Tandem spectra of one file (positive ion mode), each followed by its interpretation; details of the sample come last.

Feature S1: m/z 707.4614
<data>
<pt mz="81.070" intensity="119" label="C6H9+"/>
<pt mz="95.086" intensity="121" label="C7H11+"/>
<pt mz="109.101" intensity="73" label="C8H13+"/>
<pt mz="134.982" intensity="999" label="CH5NaO4P+"/>
<pt mz="573.488" intensity="130"/>
<pt mz="574.491" intensity="74"/>
<pt mz="595.470" intensity="710"/>
<pt mz="596.473" intensity="360"/>
<pt mz="597.483" intensity="243"/>
<pt mz="707.462" intensity="285" label="C38H69NaO8P+ precursor"/>
</data>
Likely formula C38H69O8P ([M+Na]+, ion C38H69NaO8P+). Likely class: Glycerophospholipids. A better scan would help confirm this. tR 7.3 min.
Ranked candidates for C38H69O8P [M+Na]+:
  CCC=CCC=CCC=CCCCCCCCC(=O)OC(COC(=O)CCCCCCCCCCCCCCC)COP(=O)(O)OC 16%
  CCC=CCC=CCC=CCCCCCCCCCC(=O)OC(COC(=O)CCCCCCCCCCCCC)COP(=O)(O)OC 9%
  CCCCC=CCC=CCCCCCCCC(=O)OC(COC(=O)CCCCCCCC=CCCCCCCC)COP(=O)(O)OC 4%
  none of these 71%

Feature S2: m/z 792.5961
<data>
<pt mz="85.077" intensity="8"/>
<pt mz="185.044" intensity="7" label="C8H9O5+"/>
<pt mz="198.977" intensity="6"/>
<pt mz="376.319" intensity="8" label="C22H43NNaO2+"/>
<pt mz="482.309" intensity="33" label="C24H45NNaO7+"/>
<pt mz="483.314" intensity="9"/>
<pt mz="612.547" intensity="7"/>
<pt mz="630.552" intensity="6"/>
<pt mz="792.595" intensity="999" label="C44H83NNaO9+ precursor"/>
</data>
Likely formula C44H83NO9 ([M+Na]+, ion C44H83NNaO9+). Likely class: Sphingolipids. tR 7.5 min.

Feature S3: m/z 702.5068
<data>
<pt mz="81.070" intensity="199" label="C6H9+"/>
<pt mz="83.086" intensity="103" label="C6H11+"/>
<pt mz="93.070" intensity="156" label="C7H9+"/>
<pt mz="95.086" intensity="243" label="C7H11+"/>
<pt mz="109.101" intensity="148" label="C8H13+"/>
<pt mz="121.101" intensity="117" label="C9H13+"/>
<pt mz="169.026" intensity="115" label="C4H10O5P+"/>
<pt mz="573.487" intensity="999" label="C37H65O4+ (loss of CH8NO4P)"/>
<pt mz="574.491" intensity="529"/>
<pt mz="575.501" intensity="357"/>
</data>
Best ion formula, uncertain: C38H73NO8P+. tR 7.3 min.
Ranked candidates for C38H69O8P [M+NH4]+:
  CCC=CCC=CCC=CCCCCCCCC(=O)OC(COC(=O)CCCCCCCCCCCCCCC)COP(=O)(O)OC 13%
  none of these 87%

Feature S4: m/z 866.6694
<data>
<pt mz="500.319" intensity="41" label="C24H47NNaO8+"/>
<pt mz="501.334" intensity="12"/>
<pt mz="641.522" intensity="12"/>
<pt mz="686.614" intensity="6"/>
<pt mz="687.625" intensity="6" label="C43H84NaO4+ (loss of C5H9NO6)"/>
<pt mz="866.669" intensity="999" label="C48H93NNaO10+ precursor"/>
</data>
Likely formula C48H93NO10 ([M+Na]+, ion C48H93NNaO10+). A better scan would help confirm this. tR 7.5 min.

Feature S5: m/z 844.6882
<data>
<pt mz="95.086" intensity="144" label="C7H11+"/>
<pt mz="262.253" intensity="646" label="C18H32N+"/>
<pt mz="263.261" intensity="126"/>
<pt mz="280.263" intensity="574" label="C18H34NO+"/>
<pt mz="298.274" intensity="210" label="C18H36NO2+"/>
<pt mz="646.613" intensity="206" label="C42H80NO3+ (loss of C6H14O7)"/>
<pt mz="664.623" intensity="999" label="C42H82NO4+ (loss of C6H12O6)"/>
<pt mz="665.627" intensity="554" label="C46H81O2+ (loss of C2H13NO8)"/>
<pt mz="682.634" intensity="274" label="C42H84NO5+ (loss of C6H10O5)"/>
<pt mz="683.637" intensity="159" label="C46H83O3+ (loss of C2H11NO7)"/>
</data>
Tentatively the lipid HexCer 42:1;O4 (C48H93NO10, [M+H]+). tR 7.3 min.

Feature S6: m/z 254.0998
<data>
<pt mz="87.045" intensity="539" label="C4H7O2+ (loss of C6H10NNaO3)"/>
<pt mz="101.060" intensity="46" label="C5H9O2+ (loss of C5H8NNaO3)"/>
<pt mz="172.097" intensity="999" label="C8H14NO3+ (loss of C2H3NaO2)"/>
<pt mz="173.100" intensity="116"/>
<pt mz="186.112" intensity="81" label="C9H16NO3+ (loss of CHNaO2)"/>
<pt mz="194.079" intensity="64" label="C8H13NNaO3+ (loss of C2H4O2)"/>
<pt mz="254.100" intensity="162" label="C10H17NNaO5+ precursor"/>
</data>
Tentatively 2-[acetyl(2-acetyloxyethyl)amino]ethyl acetate, CC(=O)OCCN(CCOC(C)=O)C(C)=O (C10H17NO5, [M+Na]+). Likely class: Carboxylic acids and derivatives. tR 7.5 min.
Ranked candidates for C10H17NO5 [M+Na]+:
  2-[acetyl(2-acetyloxyethyl)amino]ethyl acetate, CC(=O)OCCN(CCOC(C)=O)C(C)=O 65%
  none of these 35%

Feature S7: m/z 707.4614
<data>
<pt mz="81.071" intensity="98" label="C6H9+"/>
<pt mz="93.070" intensity="67" label="C7H9+"/>
<pt mz="95.087" intensity="127"/>
<pt mz="134.982" intensity="999" label="CH5NaO4P+"/>
<pt mz="573.488" intensity="164"/>
<pt mz="574.491" intensity="66"/>
<pt mz="595.470" intensity="760"/>
<pt mz="596.473" intensity="384"/>
<pt mz="597.483" intensity="205"/>
<pt mz="707.462" intensity="279" label="C38H69NaO8P+ precursor"/>
</data>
Likely formula C38H69O8P ([M+Na]+, ion C38H69NaO8P+). Likely class: Glycerophospholipids. A better scan would help confirm this. tR 7.4 min.
Ranked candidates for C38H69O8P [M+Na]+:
  CCC=CCC=CCC=CCCCCCCCC(=O)OC(COC(=O)CCCCCCCCCCCCCCC)COP(=O)(O)OC 26%
  CCC=CCC=CCC=CCCCCCCCC(=O)OCC(COP(=O)(O)OC)OC(=O)CCCCCCCCCCCCCCC (in silico) 3%
  CCCCC=CCC=CCCCCCCCC(=O)OC(COC(=O)CCCCCCCC=CCCCCCCC)COP(=O)(O)OC 3%
  none of these 68%

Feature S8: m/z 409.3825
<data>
<pt mz="81.071" intensity="642"/>
<pt mz="95.087" intensity="999"/>
<pt mz="107.086" intensity="429" label="C8H11+"/>
<pt mz="109.101" intensity="843" label="C8H13+"/>
<pt mz="121.101" intensity="453" label="C9H13+"/>
<pt mz="123.117" intensity="515" label="C9H15+"/>
<pt mz="135.117" intensity="485" label="C10H15+"/>
<pt mz="137.133" intensity="516" label="C10H17+"/>
<pt mz="149.133" intensity="559" label="C11H17+"/>
<pt mz="205.195" intensity="414" label="C15H25+"/>
</data>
The ion is C30H49+. tR 7.4 min.

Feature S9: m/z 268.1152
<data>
<pt mz="87.045" intensity="441" label="C4H7O2+ (loss of C7H12NNaO3)"/>
<pt mz="90.978" intensity="44"/>
<pt mz="98.986" intensity="59"/>
<pt mz="101.060" intensity="567" label="C5H9O2+ (loss of C6H10NNaO3)"/>
<pt mz="172.097" intensity="662" label="C8H14NO3+ (loss of C3H5NaO2)"/>
<pt mz="173.103" intensity="52"/>
<pt mz="186.113" intensity="999" label="C9H16NO3+ (loss of C2H3NaO2)"/>
<pt mz="187.119" intensity="116"/>
<pt mz="194.082" intensity="58" label="C10H12NO3+ (loss of CH7NaO2)"/>
<pt mz="208.098" intensity="57" label="C11H14NO3+ (loss of H5NaO2)"/>
</data>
Likely formula C11H19NO5 ([M+Na]+, ion C11H19NNaO5+). Likely class: Carboxylic acids and derivatives. This ion alone may not settle the call. tR 7.6 min.

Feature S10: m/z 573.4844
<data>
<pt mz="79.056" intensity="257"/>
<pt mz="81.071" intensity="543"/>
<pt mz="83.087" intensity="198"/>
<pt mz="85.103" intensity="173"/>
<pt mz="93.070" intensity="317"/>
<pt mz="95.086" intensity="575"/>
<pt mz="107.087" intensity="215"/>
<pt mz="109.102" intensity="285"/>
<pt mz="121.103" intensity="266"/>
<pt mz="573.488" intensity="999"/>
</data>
Fragments with one fitting formula: 109.102 C8H13+, 95.086 C7H11+, 93.070 C7H9+. tR 7.2 min.

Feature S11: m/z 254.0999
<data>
<pt mz="87.045" intensity="551" label="C4H7O2+ (loss of C6H10NNaO3)"/>
<pt mz="101.060" intensity="50" label="C5H9O2+ (loss of C5H8NNaO3)"/>
<pt mz="172.097" intensity="999" label="C8H14NO3+ (loss of C2H3NaO2)"/>
<pt mz="173.100" intensity="113"/>
<pt mz="186.112" intensity="70" label="C9H16NO3+ (loss of CHNaO2)"/>
<pt mz="194.079" intensity="54" label="C8H13NNaO3+ (loss of C2H4O2)"/>
<pt mz="254.100" intensity="152" label="C10H17NNaO5+ precursor"/>
</data>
Tentatively 2-[acetyl(2-acetyloxyethyl)amino]ethyl acetate, CC(=O)OCCN(CCOC(C)=O)C(C)=O (C10H17NO5, [M+Na]+). Likely class: Carboxylic acids and derivatives. tR 7.3 min.
Ranked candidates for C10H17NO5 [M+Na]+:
  2-[acetyl(2-acetyloxyethyl)amino]ethyl acetate, CC(=O)OCCN(CCOC(C)=O)C(C)=O 65%
  none of these 35%

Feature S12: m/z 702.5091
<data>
<pt mz="81.070" intensity="208" label="C6H9+"/>
<pt mz="83.086" intensity="94" label="C6H11+"/>
<pt mz="93.070" intensity="132" label="C7H9+"/>
<pt mz="95.086" intensity="262" label="C7H11+"/>
<pt mz="109.102" intensity="158" label="C8H13+"/>
<pt mz="121.101" intensity="93" label="C9H13+"/>
<pt mz="169.026" intensity="130" label="C4H10O5P+"/>
<pt mz="573.487" intensity="999" label="C37H65O4+ (loss of CH8NO4P)"/>
<pt mz="574.491" intensity="522"/>
<pt mz="575.501" intensity="366"/>
</data>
Best ion formula, uncertain: C38H73NO8P+. tR 7.5 min.
Ranked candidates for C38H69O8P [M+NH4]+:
  CCC=CCC=CCC=CCCCCCCCC(=O)OC(COC(=O)CCCCCCCCCCCCCCC)COP(=O)(O)OC 13%
  none of these 87%

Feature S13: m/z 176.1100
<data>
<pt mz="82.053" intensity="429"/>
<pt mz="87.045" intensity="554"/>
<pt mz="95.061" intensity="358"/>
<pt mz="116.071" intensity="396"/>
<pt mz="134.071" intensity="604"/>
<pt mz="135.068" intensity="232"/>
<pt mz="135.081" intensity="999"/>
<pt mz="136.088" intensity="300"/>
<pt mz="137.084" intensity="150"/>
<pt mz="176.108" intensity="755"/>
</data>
Unassigned. tR 7.6 min.

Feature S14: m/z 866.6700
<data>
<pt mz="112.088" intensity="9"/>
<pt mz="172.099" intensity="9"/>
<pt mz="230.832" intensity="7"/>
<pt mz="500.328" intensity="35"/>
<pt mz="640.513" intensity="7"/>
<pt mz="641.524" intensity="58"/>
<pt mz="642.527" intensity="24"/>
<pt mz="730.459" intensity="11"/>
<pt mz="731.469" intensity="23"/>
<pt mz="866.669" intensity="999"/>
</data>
Best ion formula, uncertain: C48H93NNaO10+. A better scan would help confirm this. tR 7.3 min.

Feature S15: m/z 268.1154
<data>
<pt mz="87.045" intensity="477" label="C4H7O2+ (loss of C7H12NNaO3)"/>
<pt mz="98.986" intensity="58"/>
<pt mz="101.060" intensity="586" label="C5H9O2+ (loss of C6H10NNaO3)"/>
<pt mz="172.097" intensity="711" label="C8H14NO3+ (loss of C3H5NaO2)"/>
<pt mz="173.100" intensity="79"/>
<pt mz="186.112" intensity="999" label="C9H16NO3+ (loss of C2H3NaO2)"/>
<pt mz="187.116" intensity="107"/>
<pt mz="208.095" intensity="70" label="C9H15NNaO3+ (loss of C2H4O2)"/>
<pt mz="268.115" intensity="291" label="C11H19NNaO5+ precursor"/>
</data>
Likely formula C11H19NO5 ([M+Na]+, ion C11H19NNaO5+). Likely class: Carboxylic acids and derivatives. This ion alone may not settle the call. tR 7.4 min.

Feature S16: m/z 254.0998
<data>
<pt mz="87.045" intensity="548" label="C4H7O2+ (loss of C6H10NNaO3)"/>
<pt mz="101.060" intensity="49" label="C5H9O2+ (loss of C5H8NNaO3)"/>
<pt mz="172.097" intensity="999" label="C8H14NO3+ (loss of C2H3NaO2)"/>
<pt mz="173.100" intensity="109"/>
<pt mz="186.112" intensity="79" label="C9H16NO3+ (loss of CHNaO2)"/>
<pt mz="194.079" intensity="64" label="C8H13NNaO3+ (loss of C2H4O2)"/>
<pt mz="254.100" intensity="153" label="C10H17NNaO5+ precursor"/>
</data>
Tentatively 2-[acetyl(2-acetyloxyethyl)amino]ethyl acetate, CC(=O)OCCN(CCOC(C)=O)C(C)=O (C10H17NO5, [M+Na]+). Likely class: Carboxylic acids and derivatives. tR 7.2 min.
Ranked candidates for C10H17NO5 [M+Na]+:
  2-[acetyl(2-acetyloxyethyl)amino]ethyl acetate, CC(=O)OCCN(CCOC(C)=O)C(C)=O 65%
  none of these 35%

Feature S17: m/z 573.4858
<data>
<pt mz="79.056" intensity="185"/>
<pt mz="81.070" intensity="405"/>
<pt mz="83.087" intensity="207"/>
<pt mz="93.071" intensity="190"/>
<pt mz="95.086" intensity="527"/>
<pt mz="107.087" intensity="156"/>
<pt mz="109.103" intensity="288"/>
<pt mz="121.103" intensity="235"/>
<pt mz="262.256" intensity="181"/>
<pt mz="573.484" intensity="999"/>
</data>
Fragments with one fitting formula: 95.086 C7H11+, 81.070 C6H9+. tR 7.4 min.

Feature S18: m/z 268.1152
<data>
<pt mz="87.045" intensity="557" label="C4H7O2+ (loss of C7H12NNaO3)"/>
<pt mz="98.986" intensity="59"/>
<pt mz="101.060" intensity="606" label="C5H9O2+ (loss of C6H10NNaO3)"/>
<pt mz="172.097" intensity="785" label="C8H14NO3+ (loss of C3H5NaO2)"/>
<pt mz="173.100" intensity="91"/>
<pt mz="186.112" intensity="999" label="C9H16NO3+ (loss of C2H3NaO2)"/>
<pt mz="187.116" intensity="144"/>
<pt mz="194.082" intensity="50" label="C10H12NO3+ (loss of CH7NaO2)"/>
<pt mz="208.098" intensity="66" label="C11H14NO3+ (loss of H5NaO2)"/>
<pt mz="268.115" intensity="322" label="C11H19NNaO5+ precursor"/>
</data>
Likely formula C11H19NO5 ([M+Na]+, ion C11H19NNaO5+). Likely class: Carboxylic acids and derivatives. This ion alone may not settle the call. tR 7.5 min.

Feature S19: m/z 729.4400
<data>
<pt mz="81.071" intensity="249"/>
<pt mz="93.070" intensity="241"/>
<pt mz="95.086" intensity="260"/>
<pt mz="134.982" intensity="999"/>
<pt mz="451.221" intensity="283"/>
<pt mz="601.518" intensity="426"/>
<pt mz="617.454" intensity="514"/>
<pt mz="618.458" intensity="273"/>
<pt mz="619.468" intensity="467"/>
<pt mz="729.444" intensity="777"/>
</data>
Fragments with one fitting formula: 95.086 C7H11+, 93.070 C7H9+, 81.071 C6H9+. tR 7.3 min.

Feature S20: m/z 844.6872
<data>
<pt mz="95.086" intensity="144" label="C7H11+"/>
<pt mz="262.253" intensity="660" label="C18H32N+"/>
<pt mz="263.261" intensity="136"/>
<pt mz="280.263" intensity="527" label="C18H34NO+"/>
<pt mz="298.274" intensity="244" label="C18H36NO2+"/>
<pt mz="646.612" intensity="183" label="C42H80NO3+ (loss of C6H14O7)"/>
<pt mz="664.623" intensity="999" label="C42H82NO4+ (loss of C6H12O6)"/>
<pt mz="665.627" intensity="547" label="C46H81O2+ (loss of C2H13NO8)"/>
<pt mz="682.634" intensity="258" label="C42H84NO5+ (loss of C6H10O5)"/>
<pt mz="683.637" intensity="153" label="C46H83O3+ (loss of C2H11NO7)"/>
</data>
Tentatively the lipid HexCer 42:1;O4 (C48H93NO10, [M+H]+). tR 7.4 min.

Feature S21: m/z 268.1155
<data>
<pt mz="87.045" intensity="486" label="C4H7O2+ (loss of C7H12NNaO3)"/>
<pt mz="90.978" intensity="46"/>
<pt mz="98.986" intensity="64"/>
<pt mz="101.060" intensity="555" label="C5H9O2+ (loss of C6H10NNaO3)"/>
<pt mz="172.097" intensity="695" label="C8H14NO3+ (loss of C3H5NaO2)"/>
<pt mz="173.103" intensity="61"/>
<pt mz="186.112" intensity="999" label="C9H16NO3+ (loss of C2H3NaO2)"/>
<pt mz="187.119" intensity="102"/>
<pt mz="208.097" intensity="41" label="C11H14NO3+ (loss of H5NaO2)"/>
<pt mz="268.115" intensity="266" label="C11H19NNaO5+ precursor"/>
</data>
Likely formula C11H19NO5 ([M+Na]+, ion C11H19NNaO5+). Likely class: Carboxylic acids and derivatives. This ion alone may not settle the call. tR 7.2 min.

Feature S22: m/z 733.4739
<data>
<pt mz="81.071" intensity="229"/>
<pt mz="95.086" intensity="199" label="C7H11+"/>
<pt mz="134.982" intensity="999" label="CH5NaO4P+"/>
<pt mz="601.530" intensity="106"/>
<pt mz="603.535" intensity="161" label="C39H71O4+ (loss of CNaO4P)"/>
<pt mz="620.472" intensity="158"/>
<pt mz="621.484" intensity="674"/>
<pt mz="622.486" intensity="285"/>
<pt mz="623.500" intensity="353" label="C39H68NaO4+ (loss of CH3O4P)"/>
<pt mz="733.470" intensity="383"/>
</data>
[M+Na]+ of C40H71O8P; a weak lead is CCCCCC=CCC=CCCCCCCCC(=O)OCC(COP(=O)(O)OC)OC(=O)CCCCCCCC=CCC=CCCCCC or something close to it. A better scan would help confirm this. tR 7.3 min.
Ranked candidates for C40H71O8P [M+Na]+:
  CCCCCC=CCC=CCCCCCCCC(=O)OCC(COP(=O)(O)OC)OC(=O)CCCCCCCC=CCC=CCCCCC 57%
  CCC=CCC=CCC=CCCCCCCCCCC(=O)OC(COC(=O)CCCCCCCC=CCCCCCC)COP(=O)(O)OC 3%
  none of these 40%

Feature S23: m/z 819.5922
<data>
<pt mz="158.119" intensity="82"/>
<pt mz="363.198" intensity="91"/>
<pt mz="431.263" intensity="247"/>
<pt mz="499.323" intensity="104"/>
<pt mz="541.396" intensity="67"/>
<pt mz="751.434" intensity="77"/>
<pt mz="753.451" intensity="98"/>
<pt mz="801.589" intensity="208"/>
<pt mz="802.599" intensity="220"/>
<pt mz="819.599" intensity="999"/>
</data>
Fragments with one fitting formula: 158.119 C8H16NO2+. tR 7.5 min.

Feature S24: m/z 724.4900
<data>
<pt mz="79.056" intensity="267"/>
<pt mz="81.070" intensity="374" label="C6H9+"/>
<pt mz="93.070" intensity="379" label="C7H9+"/>
<pt mz="95.086" intensity="402" label="C7H11+"/>
<pt mz="107.086" intensity="252" label="C8H11+"/>
<pt mz="121.101" intensity="312" label="C9H13+"/>
<pt mz="135.119" intensity="186"/>
<pt mz="595.472" intensity="999"/>
<pt mz="596.476" intensity="534"/>
<pt mz="597.487" intensity="906" label="C39H65O4+ (loss of CH6NO4P)"/>
</data>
Best ion formula, uncertain: C40H71NO8P+. tR 7.4 min.

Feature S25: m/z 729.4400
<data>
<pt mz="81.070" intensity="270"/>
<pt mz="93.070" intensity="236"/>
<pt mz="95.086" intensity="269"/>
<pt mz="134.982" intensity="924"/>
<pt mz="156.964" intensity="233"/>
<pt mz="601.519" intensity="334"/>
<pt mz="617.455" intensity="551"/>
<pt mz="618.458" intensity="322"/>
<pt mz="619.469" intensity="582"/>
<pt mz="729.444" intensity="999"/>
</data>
Fragments with one fitting formula: 95.086 C7H11+, 93.070 C7H9+, 81.070 C6H9+. tR 7.5 min.

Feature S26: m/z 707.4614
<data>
<pt mz="81.070" intensity="124" label="C6H9+"/>
<pt mz="93.070" intensity="69" label="C7H9+"/>
<pt mz="95.086" intensity="132" label="C7H11+"/>
<pt mz="134.982" intensity="999" label="CH5NaO4P+"/>
<pt mz="573.488" intensity="152"/>
<pt mz="574.490" intensity="68"/>
<pt mz="595.469" intensity="694"/>
<pt mz="596.473" intensity="358"/>
<pt mz="597.483" intensity="177"/>
<pt mz="707.462" intensity="250" label="C38H69NaO8P+ precursor"/>
</data>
[M+Na]+ of C38H69O8P; a weak lead is CCCCCC=CCC=CCCCCCCCC(=O)OC(COC(=O)CCCCCCCC=CCCCCCC)COP(=O)(O)OC or something close to it. This ion alone may not settle the call. tR 7.5 min.

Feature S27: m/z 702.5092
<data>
<pt mz="79.055" intensity="94" label="C6H7+"/>
<pt mz="81.070" intensity="214" label="C6H9+"/>
<pt mz="93.070" intensity="150" label="C7H9+"/>
<pt mz="95.086" intensity="271" label="C7H11+"/>
<pt mz="109.101" intensity="135" label="C8H13+"/>
<pt mz="121.101" intensity="123" label="C9H13+"/>
<pt mz="169.026" intensity="115" label="C4H10O5P+"/>
<pt mz="573.487" intensity="999" label="C37H65O4+ (loss of CH8NO4P)"/>
<pt mz="574.491" intensity="529"/>
<pt mz="575.501" intensity="308"/>
</data>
Best ion formula, uncertain: C38H73NO8P+. tR 7.4 min.
Ranked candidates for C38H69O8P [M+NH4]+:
  CCC=CCC=CCC=CCCCCCCCC(=O)OC(COC(=O)CCCCCCCCCCCCCCC)COP(=O)(O)OC 13%
  none of these 87%

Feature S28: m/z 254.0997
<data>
<pt mz="87.045" intensity="509" label="C4H7O2+ (loss of C6H10NNaO3)"/>
<pt mz="172.097" intensity="999" label="C8H14NO3+ (loss of C2H3NaO2)"/>
<pt mz="173.100" intensity="101"/>
<pt mz="186.112" intensity="75" label="C9H16NO3+ (loss of CHNaO2)"/>
<pt mz="194.079" intensity="54" label="C8H13NNaO3+ (loss of C2H4O2)"/>
<pt mz="254.099" intensity="158" label="C10H17NNaO5+ precursor"/>
</data>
Tentatively 2-[acetyl(2-acetyloxyethyl)amino]ethyl acetate, CC(=O)OCCN(CCOC(C)=O)C(C)=O (C10H17NO5, [M+Na]+). Likely class: Carboxylic acids and derivatives. tR 7.4 min.
Ranked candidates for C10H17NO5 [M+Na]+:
  2-[acetyl(2-acetyloxyethyl)amino]ethyl acetate, CC(=O)OCCN(CCOC(C)=O)C(C)=O 65%
  none of these 35%

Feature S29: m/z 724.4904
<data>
<pt mz="79.055" intensity="278" label="C6H7+"/>
<pt mz="81.070" intensity="407" label="C6H9+"/>
<pt mz="93.070" intensity="432" label="C7H9+"/>
<pt mz="95.086" intensity="440" label="C7H11+"/>
<pt mz="107.086" intensity="294" label="C8H11+"/>
<pt mz="109.103" intensity="211"/>
<pt mz="121.101" intensity="265" label="C9H13+"/>
<pt mz="595.471" intensity="999"/>
<pt mz="596.474" intensity="521"/>
<pt mz="597.487" intensity="902" label="C39H65O4+ (loss of CH6NO4P)"/>
</data>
Best ion formula, uncertain: C40H71NO8P+. tR 7.3 min.

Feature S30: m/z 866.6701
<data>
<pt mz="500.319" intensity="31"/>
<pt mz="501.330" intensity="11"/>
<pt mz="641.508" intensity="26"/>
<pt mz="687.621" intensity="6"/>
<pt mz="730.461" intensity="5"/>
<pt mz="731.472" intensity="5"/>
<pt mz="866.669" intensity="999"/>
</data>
Likely formula C48H93NO10 ([M+Na]+, ion C48H93NNaO10+). tR 7.6 min.

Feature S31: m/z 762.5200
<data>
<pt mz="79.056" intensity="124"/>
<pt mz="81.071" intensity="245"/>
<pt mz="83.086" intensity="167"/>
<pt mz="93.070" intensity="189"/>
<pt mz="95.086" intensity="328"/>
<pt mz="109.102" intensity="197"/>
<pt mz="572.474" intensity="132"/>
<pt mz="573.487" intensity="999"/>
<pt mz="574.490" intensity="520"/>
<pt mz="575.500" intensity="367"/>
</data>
Fragments with one fitting formula: 109.102 C8H13+, 95.086 C7H11+, 93.070 C7H9+, 83.086 C6H11+, 81.071 C6H9+. tR 7.6 min.

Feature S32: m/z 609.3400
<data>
<pt mz="78.892" intensity="14"/>
<pt mz="81.071" intensity="16" label="C6H9+"/>
<pt mz="95.087" intensity="18" label="C7H11+"/>
<pt mz="235.820" intensity="16"/>
<pt mz="609.338" intensity="999" label="C34H50NaO8+ precursor"/>
</data>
Best ion formula, uncertain: C34H50NaO8+. A better scan would help confirm this. tR 7.2 min.

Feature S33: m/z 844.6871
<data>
<pt mz="95.086" intensity="132" label="C7H11+"/>
<pt mz="262.253" intensity="604" label="C18H32N+"/>
<pt mz="280.263" intensity="568" label="C18H34NO+"/>
<pt mz="281.267" intensity="115"/>
<pt mz="298.274" intensity="186" label="C18H36NO2+"/>
<pt mz="646.613" intensity="154" label="C42H80NO3+ (loss of C6H14O7)"/>
<pt mz="664.624" intensity="999" label="C42H82NO4+ (loss of C6H12O6)"/>
<pt mz="665.627" intensity="557" label="C46H81O2+ (loss of C2H13NO8)"/>
<pt mz="682.634" intensity="264" label="C42H84NO5+ (loss of C6H10O5)"/>
<pt mz="683.640" intensity="155"/>
</data>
Tentatively the lipid HexCer 42:1;O4 (C48H93NO10, [M+H]+). tR 7.5 min.

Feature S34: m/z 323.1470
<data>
<pt mz="95.087" intensity="20"/>
<pt mz="109.103" intensity="19"/>
<pt mz="123.118" intensity="16"/>
<pt mz="251.126" intensity="131" label="C12H20NaO4+ (loss of C3H4O2)"/>
<pt mz="305.251" intensity="17"/>
<pt mz="323.146" intensity="999" label="C15H24NaO6+ precursor"/>
</data>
Best ion formula, uncertain: C15H24NaO6+. tR 7.3 min.

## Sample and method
Organism: Zea mays
Instrument: Q-Exactive
Study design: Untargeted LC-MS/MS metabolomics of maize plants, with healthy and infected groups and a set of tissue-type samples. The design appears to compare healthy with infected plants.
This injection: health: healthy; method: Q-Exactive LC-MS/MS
Title: 3D-Maize I
